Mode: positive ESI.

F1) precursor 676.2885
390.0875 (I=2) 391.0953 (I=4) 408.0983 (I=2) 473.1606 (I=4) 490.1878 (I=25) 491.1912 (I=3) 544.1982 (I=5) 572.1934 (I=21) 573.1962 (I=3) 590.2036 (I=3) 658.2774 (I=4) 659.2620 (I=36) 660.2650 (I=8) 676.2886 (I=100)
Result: Precursor loses NH3 to 659.2620, H2O to 658.2774. Formula: undetermined. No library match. Retention time: 170 s.

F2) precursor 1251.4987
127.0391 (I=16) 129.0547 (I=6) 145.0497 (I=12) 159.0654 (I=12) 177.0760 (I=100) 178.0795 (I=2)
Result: Small ions: 129.0547 C6H9O3+, 127.0391 C6H7O3+. Formula: undetermined. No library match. Retention time: 159 s.

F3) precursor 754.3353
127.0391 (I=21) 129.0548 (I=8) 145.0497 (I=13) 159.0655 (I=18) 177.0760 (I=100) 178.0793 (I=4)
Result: Ion C29H56NO21+, likely [M+NH4]+ of C29H52O21; structure open. Class: Organooxygen compounds. Confidence 0.81. Retention time: 147 s.
Peak formulas, by exact mass: 127.0391 = C6H7O3+; 129.0548 = C6H9O3+; 145.0497 = C6H9O4+; 159.0655 = C7H11O4+; 177.0760 = C7H13O5+
Candidates for C29H52O21 [M+NH4]+, with the chance of each: COC1C(CO)OC(OCC2OC(OC3C(CO)OC(C)C(O)C3O)C(O)C(O)C2OC2OC(CO)C(OC)C(O)C2OCCO)C(O)C1O (0.43); CCOC1C(CO)OC(OC2C(COC3OC(CO)C(OC4OC(CO)C(OCC)C(O)C4O)C(O)C3O)OC(OC)C(O)C2O)C(O)C1O (0.10); COC1OC(CO)C(OC2OC(CO)C(OC3OC(CO)C(OC4OC(CO)C(O)C(OC)C4O)C(OC)C3O)C(OC)C2O)C(OC)C1O (in silico) (0.05); not listed (0.42)

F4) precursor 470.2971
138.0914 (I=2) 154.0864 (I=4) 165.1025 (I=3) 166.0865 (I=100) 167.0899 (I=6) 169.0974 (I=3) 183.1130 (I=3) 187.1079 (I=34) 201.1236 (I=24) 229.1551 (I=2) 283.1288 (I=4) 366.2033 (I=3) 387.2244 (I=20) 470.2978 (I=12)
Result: Formula: undetermined. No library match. Retention time: 159 s.

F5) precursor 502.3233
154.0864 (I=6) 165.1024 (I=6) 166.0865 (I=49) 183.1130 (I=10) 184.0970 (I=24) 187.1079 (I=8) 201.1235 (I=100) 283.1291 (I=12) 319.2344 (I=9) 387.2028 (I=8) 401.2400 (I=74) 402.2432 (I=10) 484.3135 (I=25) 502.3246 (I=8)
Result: Tentatively NCCCCCN(O)C(=O)CCC(=O)NCCCCCN(O)C(=O)CCC(=O)NCCCCC=O (C23H43N5O7, [M+H]+). Class: Fatty Acyls. Confidence 0.70. Retention time: 151 s.
Peak formulas, by exact mass: 154.0864 = C8H12NO2+; 165.1024 = C9H13N2O+; 166.0865 = C9H12NO2+; 183.1130 = C9H15N2O2+; 184.0970 = C9H14NO3+; 187.1079 = C8H15N2O3+; 283.1291 = C13H19N2O5+; 319.2344 = C14H31N4O4+; 401.2400 = C18H33N4O6+; 484.3135 = C23H42N5O6+; 502.3246 = precursor
Candidates for C23H43N5O7 [M+H]+, with the chance of each: NCCCCCN(O)C(=O)CCC(=O)NCCCCCN(O)C(=O)CCC(=O)NCCCCC=O (0.70); not listed (0.30)

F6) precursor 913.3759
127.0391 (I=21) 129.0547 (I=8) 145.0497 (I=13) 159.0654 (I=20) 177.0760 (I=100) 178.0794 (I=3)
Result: Small ions: 129.0547 C6H9O3+, 127.0391 C6H7O3+. Formula: undetermined. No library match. Retention time: 153 s.

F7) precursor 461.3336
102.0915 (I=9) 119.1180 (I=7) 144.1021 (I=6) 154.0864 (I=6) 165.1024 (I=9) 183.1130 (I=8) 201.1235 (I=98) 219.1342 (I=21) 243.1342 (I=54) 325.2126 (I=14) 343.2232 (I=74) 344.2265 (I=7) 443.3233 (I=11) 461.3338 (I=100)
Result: Precursor loses H2O to 443.3233. Tentative formulas, best first: C22H45N4O6+ (score 0.57, explains 79%). The first would be C22H44N4O6 as [M+H]+. Under C22H45N4O6+: main product ions: 443.3233 C22H43N4O5+, 343.2232 C17H31N2O5+, 243.1342 C11H19N2O4+, 219.1342 C9H19N2O4+, 183.1130 C9H15N2O2+, 165.1024 C9H13N2O+, 154.0864 C8H12NO2+, 144.1021 C7H14NO2+, 119.1180 C5H15N2O+, 102.0915 C5H12NO+. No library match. Retention time: 166 s.

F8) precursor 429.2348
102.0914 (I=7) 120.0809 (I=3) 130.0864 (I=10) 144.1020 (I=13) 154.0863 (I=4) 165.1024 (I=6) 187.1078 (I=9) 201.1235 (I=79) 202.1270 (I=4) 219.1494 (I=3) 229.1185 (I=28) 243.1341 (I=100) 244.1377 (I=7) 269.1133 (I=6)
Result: Ion formula probably C19H33N4O7+. Possibly formed in the source. Confidence 0.81. Retention time: 152 s.
Peak formulas, by exact mass: 102.0914 = C5H12NO+; 130.0864 = C6H12NO2+; 144.1020 = C7H14NO2+; 165.1024 = C9H13N2O+; 187.1078 = C8H15N2O3+; 229.1185 = C10H17N2O4+; 243.1341 = C11H19N2O4+; 269.1133 = C12H17N2O5+

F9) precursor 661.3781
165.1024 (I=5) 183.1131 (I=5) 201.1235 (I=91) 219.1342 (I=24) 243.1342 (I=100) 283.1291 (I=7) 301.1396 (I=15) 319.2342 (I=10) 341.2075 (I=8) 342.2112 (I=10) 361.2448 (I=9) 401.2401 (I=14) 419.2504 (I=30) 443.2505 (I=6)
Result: Tentatively N-Succinyldesferrioxamine B, CC(=O)N(O)CCCCCNC(=O)CCC(=O)N(O)CCCCCNC(=O)CCC(=O)N(O)CCCCCNC(=O)CCC(=O)O (C29H52N6O11, [M+H]+). Class: Fatty Acyls. Confidence 0.52. Retention time: 175 s.
Peak formulas, by exact mass: 165.1024 = C9H13N2O+; 183.1131 = C9H15N2O2+; 319.2342 = C14H31N4O4+; 342.2112 = C14H32NO8+; 361.2448 = C16H33N4O5+; 419.2504 = C18H35N4O7+
Candidates for C29H52N6O11 [M+H]+, with the chance of each: N-Succinyldesferrioxamine B, CC(=O)N(O)CCCCCNC(=O)CCC(=O)N(O)CCCCCNC(=O)CCC(=O)N(O)CCCCCNC(=O)CCC(=O)O (0.52); not listed (0.48)

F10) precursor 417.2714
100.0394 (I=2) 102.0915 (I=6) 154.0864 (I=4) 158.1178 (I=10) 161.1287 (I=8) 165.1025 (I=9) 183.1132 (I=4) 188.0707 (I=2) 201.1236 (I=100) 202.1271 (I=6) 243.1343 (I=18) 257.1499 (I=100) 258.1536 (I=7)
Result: Ion C19H37N4O6+, likely [M+H]+ of C19H36N4O6; structure open. Confidence 0.87. Retention time: 165 s.
Peak formulas, by exact mass: 102.0915 = C5H12NO+; 158.1178 = C8H16NO2+; 161.1287 = C7H17N2O2+; 165.1025 = C9H13N2O+; 243.1343 = C11H19N2O4+; 257.1499 = C12H21N2O4+
Candidates for C19H36N4O6 [M+H]+, with the chance of each: CCC(=O)NCCCCCN(O)C(=O)CCC(=O)NCCCCCN(O)C(C)=O (in silico) (0.09); CCC(=O)N(O)CCCCCNC(=O)CCC(=O)N(O)CCCCCNC(C)=O (in silico) (0.05); not listed (0.86)

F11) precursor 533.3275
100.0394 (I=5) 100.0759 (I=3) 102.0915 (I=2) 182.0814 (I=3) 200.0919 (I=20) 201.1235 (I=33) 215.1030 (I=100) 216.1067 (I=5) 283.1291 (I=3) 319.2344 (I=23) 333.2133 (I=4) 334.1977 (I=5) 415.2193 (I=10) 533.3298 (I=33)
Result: Ion C23H45N6O8+, likely [M+H]+ of C23H44N6O8; structure open. Class: Fatty Acyls. Confidence 0.97. Retention time: 163 s.
Peak formulas, by exact mass: 100.0394 = C4H6NO2+; 200.0919 = C9H14NO4+; 319.2344 = C14H31N4O4+; 334.1977 = C14H28N3O6+; 415.2193 = C18H31N4O7+; 533.3298 = precursor
Candidates for C23H44N6O8 [M+H]+, with the chance of each: NCCCCCN(O)C(=O)CCC(=O)NCCCCCN(O)C(=O)CCC(=O)NCCCCC[N+](=O)[O-] (0.30); NCCCCCN(O)C(=O)CCC(O)=NCCCCCN(O)C(=O)CCC(O)=NCCCCN(O)C=O (in silico) (0.04); not listed (0.66)

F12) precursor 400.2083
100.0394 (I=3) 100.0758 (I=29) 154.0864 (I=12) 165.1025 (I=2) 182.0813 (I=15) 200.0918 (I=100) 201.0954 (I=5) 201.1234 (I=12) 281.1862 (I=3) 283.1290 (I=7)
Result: Ion formula probably C18H30N3O7+. Confidence 0.53. Retention time: 158 s.
Peak formulas, by exact mass: 100.0758 = C5H10NO+; 154.0864 = C8H12NO2+; 182.0813 = C9H12NO3+; 200.0918 = C9H14NO4+; 283.1290 = C13H19N2O5+

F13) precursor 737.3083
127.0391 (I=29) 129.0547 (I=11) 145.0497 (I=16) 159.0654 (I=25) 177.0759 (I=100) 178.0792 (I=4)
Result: Ion formula probably C29H53O21+. Confidence 0.77. Retention time: 147 s.
Peak formulas, by exact mass: 127.0391 = C6H7O3+; 129.0547 = C6H9O3+; 145.0497 = C6H9O4+; 159.0654 = C7H11O4+; 177.0759 = C7H13O5+

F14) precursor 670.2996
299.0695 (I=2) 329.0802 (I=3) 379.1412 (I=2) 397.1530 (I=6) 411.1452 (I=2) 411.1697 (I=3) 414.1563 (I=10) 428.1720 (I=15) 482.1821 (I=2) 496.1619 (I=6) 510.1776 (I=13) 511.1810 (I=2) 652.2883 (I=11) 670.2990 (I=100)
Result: Precursor loses H2O to 652.2883. Tentative formulas, best first: C39H44NO9+ (score 0.57, explains 96%); C37H45NNaO9+ (score 0.15, explains 96%). The first would be C39H43NO9 as [M+H]+. Under C39H44NO9+: main product ions: 652.2883 C39H42NO8+, 510.1776 C27H28NO9+, 496.1619 C26H26NO9+, 482.1821 C26H28NO8+, 428.1720 C23H26NO7+, 414.1563 C22H24NO7+, 411.1452 C23H23O7+, 329.0802 C21H13O4+, 299.0695 C20H11O3+. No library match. Retention time: 149 s.

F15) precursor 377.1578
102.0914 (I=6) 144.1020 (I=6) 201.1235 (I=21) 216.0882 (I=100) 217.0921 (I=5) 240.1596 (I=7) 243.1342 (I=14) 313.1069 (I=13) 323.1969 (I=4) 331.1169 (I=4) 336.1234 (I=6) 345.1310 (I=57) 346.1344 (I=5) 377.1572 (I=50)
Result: Ion formula probably C16H21N6O5+. Confidence 0.61. Retention time: 148 s.
Peak formulas, by exact mass: 102.0914 = C5H12NO+; 144.1020 = C7H14NO2+; 216.0882 = C10H10N5O+; 345.1310 = C15H17N6O4+; 377.1572 = precursor
Candidates for C16H20N6O5 [M+H]+, with the chance of each: COC(=O)NC(CCc1c(C)nc2n(C)c3nc[nH]c3c(=O)n12)C(=O)OC (0.49); not listed (0.51)

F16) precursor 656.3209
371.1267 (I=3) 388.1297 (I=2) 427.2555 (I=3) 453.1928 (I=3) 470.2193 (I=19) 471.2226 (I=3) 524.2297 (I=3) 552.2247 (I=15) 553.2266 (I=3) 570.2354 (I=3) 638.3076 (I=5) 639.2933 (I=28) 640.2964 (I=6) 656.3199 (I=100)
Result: Precursor loses NH3 to 639.2933. Tentative formulas, best first: C31H50N3O10S+ (score 0.15, explains 94%). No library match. Retention time: 179 s.

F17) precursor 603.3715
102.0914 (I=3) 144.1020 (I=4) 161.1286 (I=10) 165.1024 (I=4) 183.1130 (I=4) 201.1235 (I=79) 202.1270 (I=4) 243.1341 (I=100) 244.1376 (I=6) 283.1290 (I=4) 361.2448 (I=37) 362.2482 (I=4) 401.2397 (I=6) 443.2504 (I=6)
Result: [M+H]+ of C27H50N6O9; probably CC(=O)NCCCCCN(O)C(=O)CCC(=O)NCCCCCN(O)C(=O)CCC(=O)NCCCCCN(O)C(C)=O or a near isomer. Class: Fatty Acyls. Confidence 0.73. Retention time: 173 s.
Peak formulas, by exact mass: 161.1286 = C7H17N2O2+; 361.2448 = C16H33N4O5+; 401.2397 = C18H33N4O6+; 443.2504 = C20H35N4O7+
Candidates for C27H50N6O9 [M+H]+, with the chance of each: CC(=O)NCCCCCN(O)C(=O)CCC(=O)NCCCCCN(O)C(=O)CCC(=O)NCCCCCN(O)C(C)=O (0.19); not listed (0.81)

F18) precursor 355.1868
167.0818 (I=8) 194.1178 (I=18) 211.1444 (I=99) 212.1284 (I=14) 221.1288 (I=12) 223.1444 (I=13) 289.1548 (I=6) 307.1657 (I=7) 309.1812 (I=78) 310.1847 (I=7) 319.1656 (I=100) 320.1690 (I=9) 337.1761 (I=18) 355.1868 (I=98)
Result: Tentatively CC(C)CC1C(=O)N2CCCC2C2(O)OC(C(=O)O)(C(C)C)C(=O)N12 or a related isomer (C17H26N2O6, [M+H]+). Confidence 0.50. Retention time: 144 s.
Peak formulas, by exact mass: 167.0818 = C8H11N2O2+; 194.1178 = C11H16NO2+; 211.1444 = C11H19N2O2+; 212.1284 = C11H18NO3+; 221.1288 = C12H17N2O2+; 223.1444 = C12H19N2O2+; 289.1548 = C16H21N2O3+; 307.1657 = C16H23N2O4+; 309.1812 = C16H25N2O4+; 319.1656 = C17H23N2O4+; 337.1761 = C17H25N2O5+; 355.1868 = precursor
Candidates for C17H26N2O6 [M+H]+, with the chance of each: CC(C)CC1C(=O)N2CCCC2C2(O)OC(C(=O)O)(C(C)C)C(=O)N12 (0.27); not listed (0.73)

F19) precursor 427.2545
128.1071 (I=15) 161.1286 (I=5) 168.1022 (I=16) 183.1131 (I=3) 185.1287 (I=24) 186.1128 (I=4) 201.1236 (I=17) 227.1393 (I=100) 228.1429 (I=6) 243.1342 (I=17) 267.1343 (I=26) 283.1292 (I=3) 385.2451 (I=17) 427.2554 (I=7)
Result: Ion formula probably C20H35N4O6+. Confidence 0.69. Retention time: 164 s.
Peak formulas, by exact mass: 128.1071 = C7H14NO+; 161.1286 = C7H17N2O2+; 168.1022 = C9H14NO2+; 185.1287 = C9H17N2O2+; 227.1393 = C11H19N2O3+; 243.1342 = C11H19N2O4+; 267.1343 = C13H19N2O4+; 385.2451 = C18H33N4O5+; 427.2554 = precursor

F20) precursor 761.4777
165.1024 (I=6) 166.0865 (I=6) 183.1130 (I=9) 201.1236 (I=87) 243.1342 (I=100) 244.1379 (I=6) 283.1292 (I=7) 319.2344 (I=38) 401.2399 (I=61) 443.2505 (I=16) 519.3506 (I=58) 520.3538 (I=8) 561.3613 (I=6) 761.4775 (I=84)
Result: [M+H]+ of C34H64N8O11, probably CC(=O)N(O)CCCCCNC(=O)CCC(=O)N(O)CCCCCNC(=O)CCC(=O)N(O)CCCCCNC(=O)CCC(=O)N(O)CCCCCN. Confidence 0.71. Retention time: 160 s.
Peak formulas, by exact mass: 165.1024 = C9H13N2O+; 166.0865 = C9H12NO2+; 183.1130 = C9H15N2O2+; 761.4775 = precursor
Candidates for C34H64N8O11 [M+H]+, with the chance of each: CC(=O)N(O)CCCCCNC(=O)CCC(=O)N(O)CCCCCNC(=O)CCC(=O)N(O)CCCCCNC(=O)CCC(=O)N(O)CCCCCN (0.71); NCCCCCN(O)C(=O)CCC(=O)NCCCCCN(O)C(=O)CCC(=O)NCCCCCN(O)C(=O)CCC(=O)NCCCCCNC(=O)CO (0.05); not listed (0.24)

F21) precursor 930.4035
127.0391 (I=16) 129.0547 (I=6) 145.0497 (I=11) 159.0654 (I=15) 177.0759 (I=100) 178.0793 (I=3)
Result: Small ions: 129.0547 C6H9O3+, 127.0391 C6H7O3+. Formula: undetermined. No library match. Retention time: 153 s.

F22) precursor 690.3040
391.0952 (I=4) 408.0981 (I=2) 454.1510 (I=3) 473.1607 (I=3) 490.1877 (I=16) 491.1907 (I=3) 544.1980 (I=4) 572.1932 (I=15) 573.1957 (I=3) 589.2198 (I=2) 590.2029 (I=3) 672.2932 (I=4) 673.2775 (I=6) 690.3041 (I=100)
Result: Precursor loses NH3 to 673.2775, H2O to 672.2932. Formula: undetermined. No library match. Retention time: 172 s.

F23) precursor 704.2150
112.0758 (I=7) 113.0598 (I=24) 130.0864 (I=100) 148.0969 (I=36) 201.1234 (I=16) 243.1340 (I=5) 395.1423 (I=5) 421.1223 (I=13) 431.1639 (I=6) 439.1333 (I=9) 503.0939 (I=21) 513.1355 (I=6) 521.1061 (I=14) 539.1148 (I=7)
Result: Small ions: 148.0969 C6H14NO3+, 130.0864 C6H12NO2+, 113.0598 C6H9O2+, 112.0758 C6H10NO+. Formula: undetermined. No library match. Retention time: 175 s.

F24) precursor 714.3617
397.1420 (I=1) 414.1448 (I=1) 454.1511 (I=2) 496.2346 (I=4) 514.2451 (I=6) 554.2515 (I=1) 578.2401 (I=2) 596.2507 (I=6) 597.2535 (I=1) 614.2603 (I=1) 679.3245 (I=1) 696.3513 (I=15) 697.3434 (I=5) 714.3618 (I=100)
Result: Ion formula probably C33H53N7NaO7S+. Confidence 0.51. Retention time: 156 s.
Peak formulas, by exact mass: 554.2515 = C25H37N7NaO4S+; 578.2401 = C25H36N7O7S+; 596.2507 = C28H39N5NaO6S+; 614.2603 = C28H41N5NaO7S+; 696.3513 = C33H51N7NaO6S+; 714.3618 = precursor

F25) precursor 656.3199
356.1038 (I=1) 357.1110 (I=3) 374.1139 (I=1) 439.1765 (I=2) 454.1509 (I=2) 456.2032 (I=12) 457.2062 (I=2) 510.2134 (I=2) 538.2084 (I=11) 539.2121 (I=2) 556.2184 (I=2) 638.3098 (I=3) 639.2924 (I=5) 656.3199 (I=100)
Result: Precursor loses NH3 to 639.2924, H2O to 638.3098. Tentative formulas, best first: C34H46N3O10+ (score 0.11, explains 100%). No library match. Retention time: 150 s.

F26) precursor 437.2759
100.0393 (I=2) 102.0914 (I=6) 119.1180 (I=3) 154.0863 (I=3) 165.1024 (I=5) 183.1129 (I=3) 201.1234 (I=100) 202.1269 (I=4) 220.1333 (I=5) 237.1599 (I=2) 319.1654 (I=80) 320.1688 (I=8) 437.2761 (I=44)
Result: [M+H]+ of C22H36N4O5, probably legonoxamine D, NCCCCCN(O)C(=O)CCC(=O)NCCCCCN(O)C(=O)Cc1ccccc1. Class: Benzene and substituted derivatives. Confidence 0.86. Retention time: 172 s.
Peak formulas, by exact mass: 102.0914 = C5H12NO+; 165.1024 = C9H13N2O+; 220.1333 = C13H18NO2+; 319.1654 = C17H23N2O4+; 437.2761 = precursor
Candidates for C22H36N4O5 [M+H]+, with the chance of each: legonoxamine D, NCCCCCN(O)C(=O)CCC(=O)NCCCCCN(O)C(=O)Cc1ccccc1 (0.86); not listed (0.14)

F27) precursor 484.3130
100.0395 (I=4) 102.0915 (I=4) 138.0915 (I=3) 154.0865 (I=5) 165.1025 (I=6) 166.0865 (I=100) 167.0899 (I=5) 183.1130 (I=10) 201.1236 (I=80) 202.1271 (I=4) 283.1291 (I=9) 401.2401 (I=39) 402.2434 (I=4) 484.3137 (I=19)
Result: Ion C23H42N5O6+, likely [M+H]+ of C23H41N5O6; structure open. Confidence 0.80. Retention time: 163 s.
Peak formulas, by exact mass: 100.0395 = C4H6NO2+; 154.0865 = C8H12NO2+; 165.1025 = C9H13N2O+; 166.0865 = C9H12NO2+; 183.1130 = C9H15N2O2+; 283.1291 = C13H19N2O5+; 401.2401 = C18H33N4O6+; 484.3137 = precursor

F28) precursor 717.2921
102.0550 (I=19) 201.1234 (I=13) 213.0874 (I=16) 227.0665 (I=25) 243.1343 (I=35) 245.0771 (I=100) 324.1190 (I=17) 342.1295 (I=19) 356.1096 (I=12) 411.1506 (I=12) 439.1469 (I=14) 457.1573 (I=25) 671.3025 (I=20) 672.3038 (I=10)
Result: Ion formula probably C29H45N6O15+. Confidence 0.83. Retention time: 149 s.
Peak formulas, by exact mass: 102.0550 = C4H8NO2+; 324.1190 = C14H18N3O6+; 356.1096 = C14H18N3O8+

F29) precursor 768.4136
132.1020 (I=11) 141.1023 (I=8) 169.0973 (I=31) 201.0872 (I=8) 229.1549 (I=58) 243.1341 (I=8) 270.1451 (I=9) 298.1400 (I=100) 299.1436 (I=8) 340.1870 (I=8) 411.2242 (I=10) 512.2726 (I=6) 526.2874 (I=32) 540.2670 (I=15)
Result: Small ions: 169.0973 C8H13N2O2+, 141.1023 C7H13N2O+, 132.1020 C6H14NO2+. Formula: undetermined. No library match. Retention time: 158 s.

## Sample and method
Source: Streptomyces sp.
Mass spectrometer: Q Exactive
Method: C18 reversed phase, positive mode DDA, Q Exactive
Medium: ISP-2 agar
Material: culture extract
Time: 14 days
Extract: methanol
Dataset: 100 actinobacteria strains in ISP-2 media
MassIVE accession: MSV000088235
